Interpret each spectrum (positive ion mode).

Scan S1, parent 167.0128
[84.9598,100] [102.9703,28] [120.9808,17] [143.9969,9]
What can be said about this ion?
Reads as inorganic or metal-containing ion. Retention time: 3.4 min.

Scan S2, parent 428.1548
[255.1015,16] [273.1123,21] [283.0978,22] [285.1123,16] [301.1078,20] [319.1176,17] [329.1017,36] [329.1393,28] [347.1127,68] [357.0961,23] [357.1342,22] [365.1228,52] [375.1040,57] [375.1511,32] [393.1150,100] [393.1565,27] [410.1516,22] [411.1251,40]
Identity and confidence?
C19H26NO10+; most likely C19H22O10 as [M+NH4]+. No structure assigned. Retention time: 3.4 min.

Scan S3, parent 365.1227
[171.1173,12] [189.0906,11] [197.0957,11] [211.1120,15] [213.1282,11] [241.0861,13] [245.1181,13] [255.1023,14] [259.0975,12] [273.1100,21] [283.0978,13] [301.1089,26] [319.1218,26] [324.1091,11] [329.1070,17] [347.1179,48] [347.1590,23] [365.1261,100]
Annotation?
Mass differences fit C6H8O6 to 189.0906. Small ions: 171.1173 C13H15+. Retention time: 3.5 min.

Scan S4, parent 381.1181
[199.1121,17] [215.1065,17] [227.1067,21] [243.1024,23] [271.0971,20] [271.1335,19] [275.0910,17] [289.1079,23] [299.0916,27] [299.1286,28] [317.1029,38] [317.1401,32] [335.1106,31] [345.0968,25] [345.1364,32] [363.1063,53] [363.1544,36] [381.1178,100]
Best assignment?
Best ion formula, uncertain: C18H21O9+. Retention time: 3.6 min.
Peaks:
- 199.1121: C14H15O+
- 215.1065: C14H15O2+
- 227.1067: C15H15O2+
- 243.1024: C15H15O3+
- 271.0971: C16H15O4+
- 275.0910: C15H15O5+
- 289.1079: C16H17O5+ (loss of C2H4O4)
- 299.0916: C17H15O5+ (loss of CH6O4)
- 317.1029: C17H17O6+ (loss of CH2O2 + H2O)
- 345.0968: C18H17O7+ (loss of 2 H2O)
- 381.1178: C18H21O9+ precursor

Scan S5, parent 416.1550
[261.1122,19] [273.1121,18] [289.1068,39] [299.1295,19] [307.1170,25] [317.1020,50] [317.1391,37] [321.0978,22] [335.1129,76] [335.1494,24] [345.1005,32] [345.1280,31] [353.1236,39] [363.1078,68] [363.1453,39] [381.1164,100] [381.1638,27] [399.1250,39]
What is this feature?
C18H26NO10+; most likely C18H22O10 as [M+NH4]+. No structure assigned. Retention time: 3.6 min.
Peaks:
- 261.1122: C15H17O4+
- 273.1121: C16H17O4+
- 289.1068: C16H17O5+
- 307.1170: C16H19O6+
- 317.1020: C17H17O6+ (loss of CH9NO4)
- 321.0978: C16H17O7+ (loss of C2H9NO3)
- 335.1129: C17H19O7+ (loss of CH7NO3)
- 353.1236: C17H21O8+ (loss of CH5NO2)
- 363.1078: C18H19O8+ (loss of 2 H2O + NH3)

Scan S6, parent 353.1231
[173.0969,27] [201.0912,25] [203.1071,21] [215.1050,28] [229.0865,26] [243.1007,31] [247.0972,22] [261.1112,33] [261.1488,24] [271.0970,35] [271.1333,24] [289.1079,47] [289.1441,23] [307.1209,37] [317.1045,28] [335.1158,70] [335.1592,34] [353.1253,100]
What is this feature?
Best ion formula, uncertain: C17H21O8+. Retention time: 3.7 min.
Peaks:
- 173.0969: C12H13O+
- 201.0912: C13H13O2+
- 203.1071: C13H15O2+
- 229.0865: C14H13O3+
- 247.0972: C14H15O4+
- 271.0970: C16H15O4+ (loss of CH6O4)
- 289.1079: C16H17O5+ (loss of CH2O2 + H2O)
- 353.1253: C17H21O8+ precursor

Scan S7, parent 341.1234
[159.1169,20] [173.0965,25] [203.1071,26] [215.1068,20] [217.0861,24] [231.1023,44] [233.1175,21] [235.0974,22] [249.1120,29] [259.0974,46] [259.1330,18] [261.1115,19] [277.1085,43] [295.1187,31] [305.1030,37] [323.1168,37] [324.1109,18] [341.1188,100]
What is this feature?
Mass differences fit 2 H2O to 305.1030, CH2O2 to 295.1187, CH2O2 + H2O to 277.1085. Retention time: 3.8 min.

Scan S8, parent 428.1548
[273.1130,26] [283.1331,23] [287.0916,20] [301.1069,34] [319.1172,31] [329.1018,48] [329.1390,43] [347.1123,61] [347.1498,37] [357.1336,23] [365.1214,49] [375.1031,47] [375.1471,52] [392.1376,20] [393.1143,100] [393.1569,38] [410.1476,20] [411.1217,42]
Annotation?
Best ion formula, uncertain: C19H26NO10+. A better scan would help confirm this. Retention time: 3.8 min.

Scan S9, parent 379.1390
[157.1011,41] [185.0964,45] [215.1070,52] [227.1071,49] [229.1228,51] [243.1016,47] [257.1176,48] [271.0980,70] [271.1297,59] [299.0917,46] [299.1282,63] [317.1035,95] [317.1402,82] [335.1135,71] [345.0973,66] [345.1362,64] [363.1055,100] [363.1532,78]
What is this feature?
Best ion formula, uncertain: C19H23O8+. Retention time: 3.9 min.
Peaks:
- 157.1011: C12H13+
- 185.0964: C13H13O+
- 215.1070: C14H15O2+
- 227.1071: C15H15O2+
- 229.1228: C15H17O2+
- 243.1016: C15H15O3+
- 257.1176: C16H17O3+
- 299.0917: C17H15O5+ (loss of C2H8O3)
- 299.1282: C18H19O4+ (loss of CH4O4)
- 335.1135: C17H19O7+ (loss of C2H4O)
- 345.0973: C18H17O7+ (loss of CH6O)

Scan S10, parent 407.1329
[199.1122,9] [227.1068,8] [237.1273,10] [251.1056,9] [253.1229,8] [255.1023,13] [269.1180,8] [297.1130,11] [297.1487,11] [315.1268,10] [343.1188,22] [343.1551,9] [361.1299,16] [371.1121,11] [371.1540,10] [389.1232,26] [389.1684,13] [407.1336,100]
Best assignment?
Reads as calcium adduct ion (CaC18H27N2O4S+). Retention time: 3.9 min.

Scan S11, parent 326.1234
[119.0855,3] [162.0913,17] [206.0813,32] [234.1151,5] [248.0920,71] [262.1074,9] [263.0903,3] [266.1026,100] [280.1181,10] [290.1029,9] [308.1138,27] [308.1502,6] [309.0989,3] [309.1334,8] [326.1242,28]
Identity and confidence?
[M+H]+ of C15H19NO7; a weak lead is O=C(O)CCCC(NC(Cc1ccc(O)cc1)C(=O)O)C(=O)O or something close to it. Retention time: 3.9 min.
Possible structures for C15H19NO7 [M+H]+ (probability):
- O=C(O)CCCC(NC(Cc1ccc(O)cc1)C(=O)O)C(=O)O: 0.28
- CC(=O)OC(C)C(NC(Cc1ccc(O)cc1)C(=O)O)C(=O)O: 0.18
- none of these: 0.54
Peaks:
- 162.0913: C10H12NO+
- 206.0813: C11H12NO3+
- 248.0920: C13H14NO4+ (loss of C2H6O3)
- 262.1074: C14H16NO4+ (loss of CH2O2 + H2O)
- 266.1026: C13H16NO5+ (loss of C2H4O2)
- 280.1181: C14H18NO5+ (loss of CH2O2)
- 290.1029: C15H16NO5+ (loss of 2 H2O)
- 308.1138: C15H18NO6+ (loss of H2O)
- 326.1242: C15H20NO7+ precursor

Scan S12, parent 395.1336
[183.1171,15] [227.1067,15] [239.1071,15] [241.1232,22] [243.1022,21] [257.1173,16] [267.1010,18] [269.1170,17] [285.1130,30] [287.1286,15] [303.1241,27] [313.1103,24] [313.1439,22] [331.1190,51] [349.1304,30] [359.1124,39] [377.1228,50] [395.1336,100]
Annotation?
C19H23O9+; most likely C19H22O9 as [M+H]+. No structure assigned. Retention time: 4.0 min.
Peaks:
- 183.1171: C14H15+
- 227.1067: C15H15O2+
- 239.1071: C16H15O2+
- 241.1232: C16H17O2+
- 243.1022: C15H15O3+
- 257.1173: C16H17O3+
- 267.1010: C17H15O3+
- 269.1170: C17H17O3+
- 285.1130: C17H17O4+
- 287.1286: C17H19O4+
- 359.1124: C19H19O7+ (loss of 2 H2O)
- 377.1228: C19H21O8+ (loss of H2O)
- 395.1336: C19H23O9+ precursor

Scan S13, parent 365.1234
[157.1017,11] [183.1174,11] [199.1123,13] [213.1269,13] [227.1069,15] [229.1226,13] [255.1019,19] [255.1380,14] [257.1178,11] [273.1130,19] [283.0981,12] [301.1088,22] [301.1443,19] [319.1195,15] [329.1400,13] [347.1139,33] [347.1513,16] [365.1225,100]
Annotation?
Reads as calcium adduct ion (CaC16H25N2O3S+). Retention time: 4.1 min.

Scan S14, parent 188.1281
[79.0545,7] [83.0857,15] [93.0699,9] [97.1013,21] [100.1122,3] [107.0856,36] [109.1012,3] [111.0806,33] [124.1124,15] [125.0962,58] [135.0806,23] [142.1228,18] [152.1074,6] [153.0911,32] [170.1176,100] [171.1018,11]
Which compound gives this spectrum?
Tentatively 9-amino-9-oxononanoic acid, NC(=O)CCCCCCCC(=O)O (C9H17NO3, [M+H]+). Class: Fatty Acyls. Retention time: 4.1 min.
Possible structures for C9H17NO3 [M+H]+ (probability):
- 9-amino-9-oxononanoic acid, NC(=O)CCCCCCCC(=O)O: 0.53
- 8-amino-7-oxononanoic acid, CC(N)C(=O)CCCCCC(=O)O: 0.07
- 8-amino-2-methyl-8-oxooctanoic acid, CC(CCCCCC(N)=O)C(=O)O: 0.05
- none of these: 0.35
Peaks:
- 79.0545: C6H7+
- 83.0857: C6H11+
- 93.0699: C7H9+ (loss of C2H9NO3)
- 97.1013: C7H13+ (loss of C2H5NO3)
- 107.0856: C8H11+ (loss of CH7NO3)
- 111.0806: C7H11O+ (loss of C2H7NO2)
- 124.1124: C8H14N+ (loss of CH2O2 + H2O)
- 125.0962: C8H13O+ (loss of CH5NO2)
- 135.0806: C9H11O+ (loss of 2 H2O + NH3)
- 142.1228: C8H16NO+ (loss of CH2O2)
- 152.1074: C9H14NO+ (loss of 2 H2O)
- 153.0911: C9H13O2+ (loss of H2O + NH3)
- 170.1176: C9H16NO2+ (loss of H2O)
- 171.1018: C9H15O3+ (loss of NH3)

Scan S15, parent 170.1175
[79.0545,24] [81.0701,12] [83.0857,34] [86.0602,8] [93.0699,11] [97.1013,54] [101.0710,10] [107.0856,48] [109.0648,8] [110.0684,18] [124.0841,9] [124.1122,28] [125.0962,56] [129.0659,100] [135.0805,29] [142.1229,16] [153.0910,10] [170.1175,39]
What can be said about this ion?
The ion is C9H16NO2+. Retention time: 4.1 min.
Possible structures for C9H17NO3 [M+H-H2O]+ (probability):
- 9-amino-9-oxononanoic acid, NC(=O)CCCCCCCC(=O)O: 0.10
- none of these: 0.90
Peaks:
- 79.0545: C6H7+ (loss of C3H9NO2)
- 81.0701: C6H9+ (loss of C3H7NO2)
- 83.0857: C6H11+ (loss of C3H5NO2)
- 86.0602: C4H8NO+ (loss of C5H8O)
- 93.0699: C7H9+ (loss of C2H7NO2)
- 97.1013: C7H13+ (loss of C2H3NO2)
- 107.0856: C8H11+ (loss of CH5NO2)
- 109.0648: C7H9O+ (loss of C2H7NO)
- 124.1122: C8H14N+ (loss of CH2O2)
- 125.0962: C8H13O+ (loss of CH3NO)
- 135.0805: C9H11O+ (loss of H2O + NH3)
- 142.1229: C8H16NO+ (loss of CO)
- 153.0910: C9H13O2+ (loss of NH3)
- 170.1175: C9H16NO2+ precursor

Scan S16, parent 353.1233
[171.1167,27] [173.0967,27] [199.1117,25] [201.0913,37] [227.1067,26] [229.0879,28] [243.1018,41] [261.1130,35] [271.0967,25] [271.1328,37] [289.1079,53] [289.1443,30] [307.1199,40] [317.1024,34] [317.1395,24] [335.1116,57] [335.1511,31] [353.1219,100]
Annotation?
Best ion formula, uncertain: C17H21O8+. Retention time: 4.2 min.
Peaks:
- 171.1167: C13H15+
- 173.0967: C12H13O+
- 199.1117: C14H15O+
- 201.0913: C13H13O2+
- 227.1067: C15H15O2+
- 243.1018: C15H15O3+
- 261.1130: C15H17O4+ (loss of C2H4O4)
- 271.0967: C16H15O4+ (loss of CH6O4)
- 289.1079: C16H17O5+ (loss of CH2O2 + H2O)
- 317.1024: C17H17O6+ (loss of 2 H2O)
- 353.1219: C17H21O8+ precursor

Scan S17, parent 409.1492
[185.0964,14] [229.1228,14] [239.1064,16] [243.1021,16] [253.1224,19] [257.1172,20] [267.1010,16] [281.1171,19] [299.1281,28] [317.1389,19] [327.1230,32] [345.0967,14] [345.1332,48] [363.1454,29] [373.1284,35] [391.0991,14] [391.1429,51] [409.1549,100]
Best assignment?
Mass differences fit 2 H2O to 373.1284, CH2O2 + H2O to 345.1332. Retention time: 4.2 min.

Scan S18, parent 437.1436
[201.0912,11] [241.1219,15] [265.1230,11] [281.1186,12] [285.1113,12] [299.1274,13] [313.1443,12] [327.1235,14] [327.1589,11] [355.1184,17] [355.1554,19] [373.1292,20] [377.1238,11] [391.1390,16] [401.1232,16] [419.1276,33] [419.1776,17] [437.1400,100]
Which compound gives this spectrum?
Mass differences fit 2 H2O to 401.1232, CH2O2 to 391.1390, C2H4O2 to 377.1238. Retention time: 4.2 min.

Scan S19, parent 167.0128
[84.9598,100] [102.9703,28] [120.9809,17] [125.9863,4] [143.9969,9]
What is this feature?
Reads as inorganic or metal-containing ion. Retention time: 4.3 min.

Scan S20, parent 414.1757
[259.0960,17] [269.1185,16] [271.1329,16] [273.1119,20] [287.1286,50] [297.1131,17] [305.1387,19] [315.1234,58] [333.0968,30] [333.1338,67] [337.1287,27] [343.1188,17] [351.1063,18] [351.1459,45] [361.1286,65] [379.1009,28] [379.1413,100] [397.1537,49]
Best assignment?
C19H28NO9+; most likely C19H24O9 as [M+NH4]+. No structure assigned. Retention time: 4.3 min.
Peaks:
- 271.1329: C17H19O3+
- 273.1119: C16H17O4+
- 287.1286: C17H19O4+
- 297.1131: C18H17O4+
- 305.1387: C17H21O5+
- 315.1234: C18H19O5+ (loss of CH9NO4)
- 333.0968: C17H17O7+ (loss of C2H11NO2)
- 333.1338: C18H21O6+ (loss of CH7NO3)
- 337.1287: C17H21O7+ (loss of C2H7NO2)
- 343.1188: C19H19O6+ (loss of H9NO3)
- 361.1286: C19H21O7+ (loss of 2 H2O + NH3)

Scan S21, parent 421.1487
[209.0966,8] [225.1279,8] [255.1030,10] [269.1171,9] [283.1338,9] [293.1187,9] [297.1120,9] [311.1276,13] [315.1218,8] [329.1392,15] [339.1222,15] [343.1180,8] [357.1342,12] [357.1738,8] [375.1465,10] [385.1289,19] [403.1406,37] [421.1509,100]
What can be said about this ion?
Best ion formula, uncertain: C21H25O9+. Retention time: 4.3 min.
Peaks:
- 209.0966: C15H13O+
- 225.1279: C16H17O+
- 269.1171: C17H17O3+
- 283.1338: C18H19O3+
- 297.1120: C18H17O4+
- 311.1276: C19H19O4+
- 329.1392: C19H21O5+ (loss of C2H4O4)
- 339.1222: C20H19O5+ (loss of CH6O4)
- 343.1180: C19H19O6+ (loss of C2H6O3)
- 357.1342: C20H21O6+ (loss of CH2O2 + H2O)
- 385.1289: C21H21O7+ (loss of 2 H2O)
- 421.1509: C21H25O9+ precursor

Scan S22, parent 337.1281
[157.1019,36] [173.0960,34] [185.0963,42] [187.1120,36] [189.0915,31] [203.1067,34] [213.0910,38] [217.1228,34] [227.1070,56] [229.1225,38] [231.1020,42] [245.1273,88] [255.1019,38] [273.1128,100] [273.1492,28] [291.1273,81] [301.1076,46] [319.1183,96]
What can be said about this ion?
Mass differences fit H2O to 319.1183, 2 H2O to 301.1076, CH2O2 + H2O to 273.1128. Retention time: 4.4 min.

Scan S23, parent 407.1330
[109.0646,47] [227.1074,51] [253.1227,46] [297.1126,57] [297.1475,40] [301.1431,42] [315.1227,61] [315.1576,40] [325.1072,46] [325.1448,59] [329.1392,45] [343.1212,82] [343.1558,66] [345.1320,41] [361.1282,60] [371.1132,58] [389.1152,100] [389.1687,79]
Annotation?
Mass differences fit 2 H2O to 371.1132, CH2O2 to 361.1282. Small ions: 109.0646 C7H9O+. Retention time: 4.6 min.

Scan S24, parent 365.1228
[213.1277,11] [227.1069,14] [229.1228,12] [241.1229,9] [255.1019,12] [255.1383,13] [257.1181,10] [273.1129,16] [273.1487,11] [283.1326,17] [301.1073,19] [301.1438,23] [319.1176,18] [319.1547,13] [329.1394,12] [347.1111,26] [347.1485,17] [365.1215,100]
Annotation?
Best ion formula, uncertain: C18H21O8+. A better scan would help confirm this. Retention time: 4.7 min.
Peaks:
- 213.1277: C15H17O+
- 227.1069: C15H15O2+
- 229.1228: C15H17O2+
- 241.1229: C16H17O2+
- 255.1019: C16H15O3+
- 257.1181: C16H17O3+
- 273.1129: C16H17O4+ (loss of C2H4O4)
- 301.1073: C17H17O5+ (loss of CH2O2 + H2O)
- 319.1176: C17H19O6+ (loss of CH2O2)
- 365.1215: C18H21O8+ precursor

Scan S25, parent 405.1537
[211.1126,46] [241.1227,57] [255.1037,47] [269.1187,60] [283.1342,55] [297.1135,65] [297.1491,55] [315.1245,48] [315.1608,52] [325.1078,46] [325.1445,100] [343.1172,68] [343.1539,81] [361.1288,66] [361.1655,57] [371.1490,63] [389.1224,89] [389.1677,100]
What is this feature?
Best ion formula, uncertain: C21H25O8+. A better scan would help confirm this. Retention time: 4.7 min.
Peaks:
- 211.1126: C15H15O+
- 241.1227: C16H17O2+
- 297.1491: C19H21O3+
- 325.1078: C19H17O5+ (loss of C2H8O3)
- 325.1445: C20H21O4+ (loss of CH4O4)
- 343.1172: C19H19O6+ (loss of C2H6O2)
- 343.1539: C20H23O5+ (loss of CH2O3)
- 361.1288: C19H21O7+ (loss of C2H4O)
- 361.1655: C20H25O6+ (loss of CO2)
- 389.1224: C20H21O8+ (loss of CH4)

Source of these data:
Source given for the study: environmental samples
Acquired on: Q Exactive
Extract: solid phase extraction (PPL), methanol
Method: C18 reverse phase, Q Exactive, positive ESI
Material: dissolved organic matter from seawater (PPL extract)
Project: Lab ETNP 2017 and 2018
